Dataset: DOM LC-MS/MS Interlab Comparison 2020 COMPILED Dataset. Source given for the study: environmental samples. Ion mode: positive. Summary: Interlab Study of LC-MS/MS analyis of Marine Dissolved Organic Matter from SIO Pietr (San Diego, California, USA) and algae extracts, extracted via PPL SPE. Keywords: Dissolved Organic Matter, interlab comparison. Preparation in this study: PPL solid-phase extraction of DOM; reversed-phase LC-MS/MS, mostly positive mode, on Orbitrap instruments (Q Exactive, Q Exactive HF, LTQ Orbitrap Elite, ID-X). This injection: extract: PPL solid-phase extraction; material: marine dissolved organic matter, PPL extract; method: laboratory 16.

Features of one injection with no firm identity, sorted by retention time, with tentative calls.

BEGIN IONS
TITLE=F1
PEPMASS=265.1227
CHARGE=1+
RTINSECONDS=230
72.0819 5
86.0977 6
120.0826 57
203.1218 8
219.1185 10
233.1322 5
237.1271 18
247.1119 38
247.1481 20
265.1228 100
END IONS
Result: Mass differences fit H2O to 247.1119, CO to 237.1271.

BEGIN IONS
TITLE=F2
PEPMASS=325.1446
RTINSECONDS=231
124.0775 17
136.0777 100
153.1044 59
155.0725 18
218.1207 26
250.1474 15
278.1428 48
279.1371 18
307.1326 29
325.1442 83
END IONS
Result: Unassigned.

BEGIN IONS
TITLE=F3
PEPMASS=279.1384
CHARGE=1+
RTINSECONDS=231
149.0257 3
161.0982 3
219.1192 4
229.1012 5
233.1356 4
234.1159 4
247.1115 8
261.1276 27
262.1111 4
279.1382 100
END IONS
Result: Tentative composition C14H24NaO2S+. This ion alone may not settle the call.
Fragment ions: 279.1382 C14H24NaO2S+ precursor | 261.1276 C14H22NaOS+ (H2O lost) | 247.1115 C13H20NaOS+ (CH4O lost) | 219.1192 C14H19S+ (H5NaO2 lost) | 161.0982 C8H17OS+

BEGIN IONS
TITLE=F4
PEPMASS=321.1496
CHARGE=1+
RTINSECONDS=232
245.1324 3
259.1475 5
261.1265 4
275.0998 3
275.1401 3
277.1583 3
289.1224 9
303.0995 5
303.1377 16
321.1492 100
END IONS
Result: Mass differences fit H2O to 303.1377, CH4O to 289.1224.

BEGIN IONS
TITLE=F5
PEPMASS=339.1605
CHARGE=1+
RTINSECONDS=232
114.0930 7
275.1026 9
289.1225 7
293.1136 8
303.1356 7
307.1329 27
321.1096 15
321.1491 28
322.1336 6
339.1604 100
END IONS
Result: Mass differences fit NH3 to 322.1336, H2O to 321.1491, CH4O to 307.1329.

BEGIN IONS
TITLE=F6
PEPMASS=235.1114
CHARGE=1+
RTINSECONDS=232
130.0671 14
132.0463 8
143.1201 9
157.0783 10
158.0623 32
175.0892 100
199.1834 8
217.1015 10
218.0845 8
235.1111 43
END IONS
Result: Mass differences fit H2O to 217.1015, C2H4O2 to 175.0892.

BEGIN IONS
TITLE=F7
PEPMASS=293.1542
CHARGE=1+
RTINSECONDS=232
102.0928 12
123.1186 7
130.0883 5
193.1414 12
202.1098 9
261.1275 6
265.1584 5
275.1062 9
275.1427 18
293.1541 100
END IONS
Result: Mass differences fit H2O to 275.1427, CO to 265.1584, CH4O to 261.1275.

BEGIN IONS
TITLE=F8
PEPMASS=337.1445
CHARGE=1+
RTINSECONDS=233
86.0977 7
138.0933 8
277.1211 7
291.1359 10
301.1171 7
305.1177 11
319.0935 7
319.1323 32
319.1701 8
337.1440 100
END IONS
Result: Mass differences fit CH4O to 305.1177.
